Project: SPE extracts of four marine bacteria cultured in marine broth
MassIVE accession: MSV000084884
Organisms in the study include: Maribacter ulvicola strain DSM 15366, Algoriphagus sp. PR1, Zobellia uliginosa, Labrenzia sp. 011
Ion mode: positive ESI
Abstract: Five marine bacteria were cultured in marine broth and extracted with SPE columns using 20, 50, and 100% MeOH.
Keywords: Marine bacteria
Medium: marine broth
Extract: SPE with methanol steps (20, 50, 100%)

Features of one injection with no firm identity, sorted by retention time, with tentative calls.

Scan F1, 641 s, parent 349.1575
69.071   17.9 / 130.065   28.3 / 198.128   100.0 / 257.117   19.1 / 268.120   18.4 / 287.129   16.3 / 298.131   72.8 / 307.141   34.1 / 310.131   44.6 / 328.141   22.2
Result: By mass alone: 130.065 C9H8N+, 69.071 C5H9+. Formula: undetermined. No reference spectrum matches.

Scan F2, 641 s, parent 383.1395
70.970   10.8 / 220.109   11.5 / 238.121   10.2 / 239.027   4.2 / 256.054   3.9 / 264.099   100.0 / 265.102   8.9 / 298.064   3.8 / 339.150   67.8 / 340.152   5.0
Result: Best ion formula, uncertain: C24H19N2O3+.

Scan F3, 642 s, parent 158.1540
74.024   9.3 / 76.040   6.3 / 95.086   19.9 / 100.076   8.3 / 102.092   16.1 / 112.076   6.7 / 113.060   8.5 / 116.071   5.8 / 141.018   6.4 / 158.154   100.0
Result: Ion C9H20NO+, likely [M+H]+ of C9H19NO; structure open.
